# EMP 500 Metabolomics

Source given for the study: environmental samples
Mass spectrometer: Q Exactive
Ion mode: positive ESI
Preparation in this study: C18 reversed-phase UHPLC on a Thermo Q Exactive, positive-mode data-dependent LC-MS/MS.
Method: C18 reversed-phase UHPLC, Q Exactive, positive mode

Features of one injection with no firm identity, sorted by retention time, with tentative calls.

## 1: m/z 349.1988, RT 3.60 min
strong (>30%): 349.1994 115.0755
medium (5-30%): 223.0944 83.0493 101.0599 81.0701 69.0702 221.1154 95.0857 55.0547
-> Best ion formula, uncertain: C20H29O5+. A better scan would help confirm this.
Peaks:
  349.1994 C20H29O5+ (precursor)
  115.0755 C6H11O2+
  101.0599 C5H9O2+
  95.0857 C7H11+
  83.0493 C5H7O+
  81.0701 C6H9+
  69.0702 C5H9+
  55.0547 C4H7+

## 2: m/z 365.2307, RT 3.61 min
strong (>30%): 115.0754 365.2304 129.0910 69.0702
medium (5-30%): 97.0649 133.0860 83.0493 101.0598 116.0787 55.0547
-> Best ion formula, uncertain: C21H33O5+. A better scan would help confirm this.
Peaks:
  365.2304 C21H33O5+ (precursor)
  129.0910 C7H13O2+
  115.0754 C6H11O2+
  101.0598 C5H9O2+
  97.0649 C6H9O+
  83.0493 C5H7O+
  69.0702 C5H9+
  55.0547 C4H7+

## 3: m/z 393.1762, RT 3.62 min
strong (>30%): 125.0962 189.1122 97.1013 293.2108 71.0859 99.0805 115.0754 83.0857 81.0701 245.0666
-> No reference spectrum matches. Ranked ion formulas (unconfirmed): C17H29O10+ (89% of fragment height); C18H25N4O6+ (89% of fragment height). Top candidate: [M+H]+ of C17H28O10. If C17H29O10+: fragment formulas: 245.0666 C10H13O7+, 189.1122 C9H17O4+, 125.0962 C8H13O+, 115.0754 C6H11O2+, 99.0805 C6H11O+, 97.1013 C7H13+, 83.0857 C6H11+, 81.0701 C6H9+, 71.0859 C5H11+.

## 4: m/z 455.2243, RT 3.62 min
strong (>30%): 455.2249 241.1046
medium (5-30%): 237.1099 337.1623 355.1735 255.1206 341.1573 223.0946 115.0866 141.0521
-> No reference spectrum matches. No confident formula. Low-mass fragments fit 115.0866 C5H11N2O+.

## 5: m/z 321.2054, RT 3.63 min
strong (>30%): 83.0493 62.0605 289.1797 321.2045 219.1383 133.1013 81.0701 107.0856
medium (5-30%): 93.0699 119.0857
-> Likely formula C19H28O4 ([M+H]+, ion C19H29O4+).
Peaks:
  321.2045 C19H29O4+ (precursor)
  289.1797 C18H25O3+ (CH4O lost)
  219.1383 C14H19O2+ (C5H10O2 lost)
  133.1013 C10H13+ (C9H16O4 lost)
  119.0857 C9H11+
  107.0856 C8H11+
  93.0699 C7H9+
  83.0493 C5H7O+
  81.0701 C6H9+

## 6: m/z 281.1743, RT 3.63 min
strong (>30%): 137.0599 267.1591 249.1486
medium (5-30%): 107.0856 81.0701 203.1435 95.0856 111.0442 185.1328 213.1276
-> Likely formula C16H24O4 ([M+H]+, ion C16H25O4+).
Peaks:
  267.1591 C15H23O4+ (CH2 lost)
  249.1486 C15H21O3+ (CH4O lost)
  213.1276 C15H17O+ (CH8O3 lost)
  203.1435 C14H19O+ (C2H6O3 lost)
  185.1328 C14H17+ (C2H8O4 lost)
  137.0599 C8H9O2+ (C8H16O2 lost)
  111.0442 C6H7O2+ (C10H18O2 lost)
  107.0856 C8H11+ (C8H14O4 lost)
  95.0856 C7H11+ (C9H14O4 lost)
  81.0701 C6H9+

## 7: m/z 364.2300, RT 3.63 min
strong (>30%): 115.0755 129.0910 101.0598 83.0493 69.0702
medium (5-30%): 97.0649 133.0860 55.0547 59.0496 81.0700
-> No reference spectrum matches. Ranked ion formulas (unconfirmed): C21H34NO2S+ (78% of fragment height). Low-mass fragments fit 81.0700 C6H9+, 69.0702 C5H9+, 59.0496 C3H7O+, 55.0547 C4H7+.

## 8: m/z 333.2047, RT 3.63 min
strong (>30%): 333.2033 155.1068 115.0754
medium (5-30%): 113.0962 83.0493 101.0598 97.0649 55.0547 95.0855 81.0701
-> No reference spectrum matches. Ranked ion formulas (unconfirmed): C20H29O4+ (94% of fragment height). If C20H29O4+: assigned ions: 155.1068 C9H15O2+, 115.0754 C6H11O2+, 113.0962 C7H13O+, 101.0598 C5H9O2+, 97.0649 C6H9O+, 95.0855 C7H11+, 83.0493 C5H7O+, 81.0701 C6H9+, 55.0547 C4H7+.

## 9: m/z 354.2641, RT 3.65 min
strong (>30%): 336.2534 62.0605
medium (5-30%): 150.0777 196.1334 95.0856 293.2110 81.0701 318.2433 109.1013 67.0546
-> Tentatively the lipid NAE 18:3;O2 (C20H35NO4, [M+H]+).
Peaks:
  336.2534 C20H34NO3+ (H2O lost)
  318.2433 C20H32NO2+ (2 H2O lost)
  293.2110 C18H29O3+ (C2H7NO lost)
  196.1334 C11H18NO2+ (C9H18O2 lost)
  109.1013 C8H13+
  95.0856 C7H11+
  81.0701 C6H9+
  67.0546 C5H7+
  62.0605 C2H8NO+

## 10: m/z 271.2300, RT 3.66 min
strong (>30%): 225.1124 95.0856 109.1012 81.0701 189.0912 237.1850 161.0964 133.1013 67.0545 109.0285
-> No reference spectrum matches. No confident formula. Low-mass fragments fit 67.0545 C5H7+.

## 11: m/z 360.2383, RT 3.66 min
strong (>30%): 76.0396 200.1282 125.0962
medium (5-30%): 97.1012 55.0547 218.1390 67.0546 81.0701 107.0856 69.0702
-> Likely formula C18H33NO6 ([M+H]+, ion C18H34NO6+).
Peaks:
  218.1390 C10H20NO4+ (C8H14O2 lost)
  200.1282 C10H18NO3+ (C8H16O3 lost)
  125.0962 C8H13O+
  107.0856 C8H11+
  97.1012 C7H13+
  81.0701 C6H9+
  76.0396 C2H6NO2+
  69.0702 C5H9+
  67.0546 C5H7+
  55.0547 C4H7+

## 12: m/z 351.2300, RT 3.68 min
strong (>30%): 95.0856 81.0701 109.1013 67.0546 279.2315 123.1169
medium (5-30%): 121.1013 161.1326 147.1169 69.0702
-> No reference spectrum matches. Ranked ion formulas (unconfirmed): C24H31O2+ (100% of fragment height). Low-mass fragments fit 161.1326 C12H17+, 147.1169 C11H15+, 123.1169 C9H15+, 121.1013 C9H13+, 109.1013 C8H13+, 95.0856 C7H11+, 81.0701 C6H9+, 69.0702 C5H9+, 67.0546 C5H7+.

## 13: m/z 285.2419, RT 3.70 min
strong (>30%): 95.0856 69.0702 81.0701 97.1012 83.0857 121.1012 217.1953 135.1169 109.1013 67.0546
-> The ion is C17H33O3+. Class: Fatty Acyls.
Peaks:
  217.1953 C16H25+ (CH8O3 lost)
  135.1169 C10H15+ (C7H18O3 lost)
  121.1012 C9H13+ (C8H20O3 lost)
  109.1013 C8H13+ (C9H20O3 lost)
  97.1012 C7H13+ (C10H20O3 lost)
  95.0856 C7H11+ (C10H22O3 lost)
  83.0857 C6H11+
  81.0701 C6H9+
  69.0702 C5H9+
  67.0546 C5H7+

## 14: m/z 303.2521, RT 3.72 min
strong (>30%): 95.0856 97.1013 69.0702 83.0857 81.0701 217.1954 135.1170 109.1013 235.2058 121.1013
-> Likely formula C17H34O4 ([M+H]+, ion C17H35O4+).
Peaks:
  235.2058 C16H27O+ (CH8O3 lost)
  217.1954 C16H25+ (CH10O4 lost)
  135.1170 C10H15+ (C7H20O4 lost)
  121.1013 C9H13+ (C8H22O4 lost)
  109.1013 C8H13+ (C9H22O4 lost)
  97.1013 C7H13+
  95.0856 C7H11+
  83.0857 C6H11+
  81.0701 C6H9+
  69.0702 C5H9+

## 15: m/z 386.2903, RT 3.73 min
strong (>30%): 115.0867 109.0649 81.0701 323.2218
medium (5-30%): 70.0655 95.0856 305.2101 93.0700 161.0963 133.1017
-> Best ion formula, uncertain: C21H40NO5+. A better scan would help confirm this.
Peaks:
  323.2218 C19H31O4+ (C2H9NO lost)
  305.2101 C19H29O3+ (C2H11NO2 lost)
  161.0963 C11H13O+
  133.1017 C10H13+
  109.0649 C7H9O+
  95.0856 C7H11+
  93.0700 C7H9+
  81.0701 C6H9+
